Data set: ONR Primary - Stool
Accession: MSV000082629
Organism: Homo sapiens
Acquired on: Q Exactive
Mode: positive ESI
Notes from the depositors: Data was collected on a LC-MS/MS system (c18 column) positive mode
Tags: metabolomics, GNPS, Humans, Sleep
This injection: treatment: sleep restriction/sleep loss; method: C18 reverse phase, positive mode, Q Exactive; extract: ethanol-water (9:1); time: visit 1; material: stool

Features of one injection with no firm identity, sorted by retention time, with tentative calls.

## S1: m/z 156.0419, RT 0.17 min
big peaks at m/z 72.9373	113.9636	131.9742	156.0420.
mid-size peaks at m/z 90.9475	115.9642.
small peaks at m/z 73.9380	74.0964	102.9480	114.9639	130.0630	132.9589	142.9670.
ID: Likely inorganic or metal-containing ion. A better scan would help confirm this. Confidence 0.78.

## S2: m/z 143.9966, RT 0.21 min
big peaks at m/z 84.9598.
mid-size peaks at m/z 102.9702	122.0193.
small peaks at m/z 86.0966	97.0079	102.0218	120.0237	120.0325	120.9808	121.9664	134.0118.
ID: Likely inorganic or metal-containing ion. A better scan would help confirm this. Confidence 0.78.

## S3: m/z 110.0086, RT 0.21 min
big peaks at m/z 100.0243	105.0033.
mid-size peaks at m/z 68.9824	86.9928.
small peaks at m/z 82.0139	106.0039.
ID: Reads as magnesium adduct ion (MgC3H4NO2+). Confidence 0.96.

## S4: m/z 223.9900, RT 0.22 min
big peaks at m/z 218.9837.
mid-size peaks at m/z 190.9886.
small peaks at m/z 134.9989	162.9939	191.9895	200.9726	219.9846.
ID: Likely metal adduct ion. Confidence 0.58.

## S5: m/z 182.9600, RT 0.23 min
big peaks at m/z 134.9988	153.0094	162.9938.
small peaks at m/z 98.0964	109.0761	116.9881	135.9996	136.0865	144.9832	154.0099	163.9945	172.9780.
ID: Reads as calcium adduct ion (CaC6H2NO2Na+). Confidence 0.59.

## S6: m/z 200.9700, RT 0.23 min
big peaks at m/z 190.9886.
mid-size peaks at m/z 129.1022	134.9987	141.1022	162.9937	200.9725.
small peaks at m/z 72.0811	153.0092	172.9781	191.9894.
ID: Unassigned.

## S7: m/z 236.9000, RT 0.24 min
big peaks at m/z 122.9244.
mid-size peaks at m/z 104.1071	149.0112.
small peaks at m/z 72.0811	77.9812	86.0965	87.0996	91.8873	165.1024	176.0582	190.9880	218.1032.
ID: No confident match or formula.

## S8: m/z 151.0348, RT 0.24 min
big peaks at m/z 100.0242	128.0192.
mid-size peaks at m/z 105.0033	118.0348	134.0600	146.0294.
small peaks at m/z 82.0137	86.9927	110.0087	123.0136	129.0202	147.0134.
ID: Reads as magnesium adduct ion (MgC5H7N2O2+). Confidence 0.65.

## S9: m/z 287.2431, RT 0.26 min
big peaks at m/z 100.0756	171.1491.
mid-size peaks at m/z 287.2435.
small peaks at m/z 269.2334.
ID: Likely N1,N12-Diacetylspermine, CC(=O)NCCCNCCCCNCCCNC(C)=O (C14H30N4O2, [M+H]+). Class: Carboximidic acids and derivatives. Confidence 0.73.
Candidates for C14H30N4O2 [M+H]+, with the chance of each: N1,N12-Diacetylspermine, CC(=O)NCCCNCCCCNCCCNC(C)=O: 0.73; something else: 0.27
Annotated peaks: 100.0756 C5H10NO+; 171.1491 C9H19N2O+; 269.2334 C14H29N4O+ loss of H2O; 287.2435 C14H31N4O2+ (precursor)

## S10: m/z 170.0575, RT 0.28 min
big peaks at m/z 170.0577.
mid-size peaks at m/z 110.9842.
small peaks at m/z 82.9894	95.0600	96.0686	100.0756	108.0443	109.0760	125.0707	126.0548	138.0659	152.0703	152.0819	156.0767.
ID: Tentatively Beta-alanine betaine, C[N+](C)(C)CCC(=O)[O-] or a related isomer (C6H13NO2, [M+K]+). Another ion of the same compound would help confirm this. Confidence 0.67.
Annotated peaks: 82.9894 C2H4KO+ loss of C4H9NO; 100.0756 C5H10NO+ loss of CH3KO; 110.9842 C3H4KO2+ loss of C3H9N; 170.0577 C6H13KNO2+ (precursor)

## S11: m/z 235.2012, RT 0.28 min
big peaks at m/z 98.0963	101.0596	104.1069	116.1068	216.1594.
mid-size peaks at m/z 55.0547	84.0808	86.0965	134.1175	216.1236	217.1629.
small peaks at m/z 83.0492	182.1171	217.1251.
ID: Best ion formula, uncertain: C11H27N2O3+. Confidence 0.51.
Annotated peaks: 55.0547 C4H7+; 83.0492 C5H7O+; 84.0808 C5H10N+; 86.0965 C5H12N+; 98.0963 C6H12N+; 101.0596 C5H9O2+; 104.1069 C5H14NO+; 116.1068 C6H14NO+; 134.1175 C6H16NO2+

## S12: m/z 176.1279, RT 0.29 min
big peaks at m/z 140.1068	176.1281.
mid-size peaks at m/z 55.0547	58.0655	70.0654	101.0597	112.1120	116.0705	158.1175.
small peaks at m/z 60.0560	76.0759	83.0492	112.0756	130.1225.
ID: Tentatively 5-(2-hydroxypropylamino)pentanoic acid, CC(O)CNCCCCC(=O)O (C8H17NO3, [M+H]+). Confidence 0.61.
Candidates for C8H17NO3 [M+H]+, with the chance of each: 5-(2-hydroxypropylamino)pentanoic acid, CC(O)CNCCCCC(=O)O: 0.61; 5-(3-hydroxypropylamino)pentanoic acid, O=C(O)CCCCNCCCO: 0.09; something else: 0.30
Annotated peaks: 55.0547 C4H7+; 58.0655 C3H8N+; 70.0654 C4H8N+; 76.0759 C3H10NO+; 83.0492 C5H7O+ loss of C3H11NO2; 101.0597 C5H9O2+ loss of C3H9NO; 112.0756 C6H10NO+ loss of C2H8O2; 112.1120 C7H14N+ loss of CH2O2 + H2O; 116.0705 C5H10NO2+ loss of C3H8O; 130.1225 C7H16NO+ loss of CH2O2; 140.1068 C8H14NO+ loss of 2 H2O; 158.1175 C8H16NO2+ loss of H2O; 176.1281 C8H18NO3+ (precursor)

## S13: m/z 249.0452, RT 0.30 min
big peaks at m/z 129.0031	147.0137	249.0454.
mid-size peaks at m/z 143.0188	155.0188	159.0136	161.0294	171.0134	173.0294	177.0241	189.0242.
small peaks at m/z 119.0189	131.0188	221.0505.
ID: Precursor loses C2H4O2 to 189.0242.

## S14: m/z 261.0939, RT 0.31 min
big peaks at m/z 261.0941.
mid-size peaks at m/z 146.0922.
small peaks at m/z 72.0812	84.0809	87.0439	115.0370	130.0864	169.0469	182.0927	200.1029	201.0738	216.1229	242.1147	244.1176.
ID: Precursor loses C2H4O2 to 201.0738, C6H10O4 to 115.0370. By mass alone: 146.0922 C5H12N3O2+, 87.0439 C4H7O2+, 84.0809 C5H10N+. Commonly read as 84.0809 (lysine or pipecolate immonium), though other structures fit.

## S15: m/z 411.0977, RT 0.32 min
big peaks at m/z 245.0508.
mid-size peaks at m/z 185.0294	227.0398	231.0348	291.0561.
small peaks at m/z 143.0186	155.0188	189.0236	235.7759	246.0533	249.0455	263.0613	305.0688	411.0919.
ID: Precursor loses C6H12O6 to 231.0348. Formula candidates: C19H20N2NaO5S+ 0.08.

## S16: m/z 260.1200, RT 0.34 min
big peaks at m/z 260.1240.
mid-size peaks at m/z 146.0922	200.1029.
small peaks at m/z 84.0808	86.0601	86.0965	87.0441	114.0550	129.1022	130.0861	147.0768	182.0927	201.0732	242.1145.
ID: By mass alone: 146.0922 C5H12N3O2+, 130.0861 C6H12NO2+, 129.1022 C6H13N2O+, 87.0441 C4H7O2+, 86.0601 C4H8NO+.

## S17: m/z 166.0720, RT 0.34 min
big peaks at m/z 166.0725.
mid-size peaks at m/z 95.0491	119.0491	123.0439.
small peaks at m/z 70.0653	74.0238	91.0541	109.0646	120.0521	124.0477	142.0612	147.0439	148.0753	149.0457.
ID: Best ion formula, uncertain: C6H8N5O+.

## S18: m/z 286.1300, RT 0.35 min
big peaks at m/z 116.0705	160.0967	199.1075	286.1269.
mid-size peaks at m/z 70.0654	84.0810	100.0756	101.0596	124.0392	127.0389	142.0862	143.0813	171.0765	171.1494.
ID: By mass alone: 171.1494 C9H19N2O+, 160.0967 C7H14NO3+, 143.0813 C6H11N2O2+, 142.0862 C7H12NO2+, 127.0389 C6H7O3+, 124.0392 C6H6NO2+, 116.0705 C5H10NO2+, 101.0596 C5H9O2+, 100.0756 C5H10NO+, 84.0810 C5H10N+, 70.0654 C4H8N+. Commonly read as 84.0810 (lysine or pipecolate immonium), 70.0654 (proline immonium), though other structures fit.

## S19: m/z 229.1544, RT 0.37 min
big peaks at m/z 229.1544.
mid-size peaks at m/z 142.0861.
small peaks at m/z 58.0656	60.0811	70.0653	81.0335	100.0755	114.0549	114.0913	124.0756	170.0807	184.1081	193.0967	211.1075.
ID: Tentatively Tmap, CC(C(=O)N1CCCC1C(=O)[O-])[N+](C)(C)C (C11H21N2O3, [M]+). Class: Carboxylic acids and derivatives. Confidence 0.67.
Candidates for C11H20N2O3 [M]+, with the chance of each: Tmap, CC(C(=O)N1CCCC1C(=O)[O-])[N+](C)(C)C: 0.67; something else: 0.33
Annotated peaks: 58.0656 C3H8N+; 60.0811 C3H10N+; 70.0653 C4H8N+; 81.0335 C5H5O+; 100.0755 C5H10NO+; 114.0549 C5H8NO2+; 114.0913 C6H12NO+; 124.0756 C7H10NO+; 142.0861 C7H12NO2+ loss of C4H9NO; 170.0807 C8H12NO3+ loss of C3H9N; 229.1544 C11H21N2O3+ (precursor)

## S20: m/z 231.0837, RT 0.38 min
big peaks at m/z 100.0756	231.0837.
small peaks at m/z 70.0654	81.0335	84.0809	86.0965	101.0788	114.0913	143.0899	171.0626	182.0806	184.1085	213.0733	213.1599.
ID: By mass alone: 100.0756 C5H10NO+, 81.0335 C5H5O+, 70.0654 C4H8N+.

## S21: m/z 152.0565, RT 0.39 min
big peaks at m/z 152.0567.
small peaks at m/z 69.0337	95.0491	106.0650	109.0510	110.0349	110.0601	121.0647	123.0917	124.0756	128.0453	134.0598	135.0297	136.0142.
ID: Composition C5H6N5O+; not identified further.

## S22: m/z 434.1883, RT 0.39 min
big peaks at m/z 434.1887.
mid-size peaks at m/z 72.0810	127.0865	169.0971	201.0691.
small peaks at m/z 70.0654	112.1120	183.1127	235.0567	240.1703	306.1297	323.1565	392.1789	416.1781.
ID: Ion C17H32N5O4S2+, likely [M+H]+ of C17H31N5O4S2; structure open. Class: Carboxylic acids and derivatives. Confidence 0.87.
Annotated peaks: 70.0654 C4H8N+; 72.0810 C4H10N+; 112.1120 C7H14N+; 127.0865 C6H11N2O+; 169.0971 C8H13N2O2+; 183.1127 C9H15N2O2+; 240.1703 C12H22N3O2+; 306.1297 C12H24N3O2S2+; 323.1565 C12H27N4O2S2+; 392.1789 C15H30N5O3S2+ loss of C2H2O; 416.1781 C17H30N5O3S2+ loss of H2O; 434.1887 C17H32N5O4S2+ (precursor)

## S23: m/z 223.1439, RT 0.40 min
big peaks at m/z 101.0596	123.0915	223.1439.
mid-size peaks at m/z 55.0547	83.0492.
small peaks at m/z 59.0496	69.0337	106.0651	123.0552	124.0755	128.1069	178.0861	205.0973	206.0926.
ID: Composition C12H19N2O2+; not identified further. A better scan would help confirm this. Confidence 0.96.
Annotated peaks: 55.0547 C4H7+; 59.0496 C3H7O+; 69.0337 C4H5O+; 83.0492 C5H7O+; 101.0596 C5H9O2+; 106.0651 C7H8N+; 123.0552 C6H7N2O+; 123.0915 C7H11N2+; 124.0755 C7H10NO+ loss of C5H9NO; 128.1069 C7H14NO+ loss of C5H5NO; 178.0861 C10H12NO2+ loss of C2H7N; 223.1439 C12H19N2O2+ (precursor)

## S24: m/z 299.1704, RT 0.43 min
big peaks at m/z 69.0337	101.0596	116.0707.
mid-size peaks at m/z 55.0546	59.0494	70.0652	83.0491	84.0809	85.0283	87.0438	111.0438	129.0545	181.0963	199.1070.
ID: By mass alone: 116.0707 C5H10NO2+, 87.0438 C4H7O2+, 85.0283 C4H5O2+, 84.0809 C5H10N+, 83.0491 C5H7O+, 70.0652 C4H8N+, 69.0337 C4H5O+, 59.0494 C3H7O+, 55.0546 C4H7+. Commonly read as 84.0809 (lysine or pipecolate immonium), 70.0652 (proline immonium), though other structures fit. Formula candidates: C13H23N4O4+ 0.17.

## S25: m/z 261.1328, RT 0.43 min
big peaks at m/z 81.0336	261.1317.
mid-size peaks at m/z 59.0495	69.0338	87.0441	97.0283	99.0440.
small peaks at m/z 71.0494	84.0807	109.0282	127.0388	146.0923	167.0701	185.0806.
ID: Ion C12H21O6+, likely [M+H]+ of C12H20O6; structure open. Confidence 0.85.
Annotated peaks: 59.0495 C3H7O+; 69.0338 C4H5O+; 71.0494 C4H7O+; 81.0336 C5H5O+; 87.0441 C4H7O2+; 97.0283 C5H5O2+; 99.0440 C5H7O2+; 109.0282 C6H5O2+; 127.0388 C6H7O3+; 167.0701 C9H11O3+ loss of C3H10O3; 185.0806 C9H13O4+ loss of C3H8O2; 261.1317 C12H21O6+ (precursor)

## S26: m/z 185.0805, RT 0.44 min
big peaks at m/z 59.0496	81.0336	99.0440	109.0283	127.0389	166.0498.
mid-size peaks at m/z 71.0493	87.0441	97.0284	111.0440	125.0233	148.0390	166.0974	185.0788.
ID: Ion C9H13O4+, likely [M+H]+ of C9H12O4; structure open. Confidence 0.87.
Annotated peaks: 59.0496 C3H7O+; 71.0493 C4H7O+; 81.0336 C5H5O+; 87.0441 C4H7O2+ loss of C5H6O2; 97.0284 C5H5O2+ loss of C4H8O2; 99.0440 C5H7O2+ loss of C4H6O2; 109.0283 C6H5O2+ loss of C3H8O2; 111.0440 C6H7O2+ loss of C3H6O2; 125.0233 C6H5O3+ loss of C3H8O; 127.0389 C6H7O3+ loss of C3H6O; 185.0788 C9H13O4+ (precursor)

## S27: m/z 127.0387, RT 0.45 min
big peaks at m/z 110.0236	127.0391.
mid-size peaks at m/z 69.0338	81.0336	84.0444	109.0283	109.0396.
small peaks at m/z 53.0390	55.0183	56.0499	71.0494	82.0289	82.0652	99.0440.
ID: Composition C6H7O3+; not identified further.

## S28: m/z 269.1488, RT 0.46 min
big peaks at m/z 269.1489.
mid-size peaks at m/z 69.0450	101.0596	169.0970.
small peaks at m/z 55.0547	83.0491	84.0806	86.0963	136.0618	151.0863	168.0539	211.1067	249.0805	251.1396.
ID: Best ion formula, uncertain: C13H21N2O4+. A better scan would help confirm this. Confidence 0.77.
Annotated peaks: 55.0547 C4H7+; 69.0450 C3H5N2+; 83.0491 C5H7O+; 84.0806 C5H10N+; 86.0963 C5H12N+; 101.0596 C5H9O2+; 151.0863 C8H11N2O+; 168.0539 C7H8N2O3+•; 169.0970 C8H13N2O2+; 211.1067 C10H15N2O3+ loss of C3H6O; 251.1396 C13H19N2O3+ loss of H2O; 269.1489 C13H21N2O4+ (precursor)

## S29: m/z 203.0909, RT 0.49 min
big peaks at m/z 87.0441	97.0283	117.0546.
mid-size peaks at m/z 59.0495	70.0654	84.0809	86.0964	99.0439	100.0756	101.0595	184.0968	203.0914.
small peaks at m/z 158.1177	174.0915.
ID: By mass alone: 117.0546 C5H9O3+, 101.0595 C5H9O2+, 100.0756 C5H10NO+, 99.0439 C5H7O2+, 97.0283 C5H5O2+, 87.0441 C4H7O2+, 84.0809 C5H10N+, 70.0654 C4H8N+, 59.0495 C3H7O+. Commonly read as 84.0809 (lysine or pipecolate immonium), 70.0654 (proline immonium), though other structures fit.
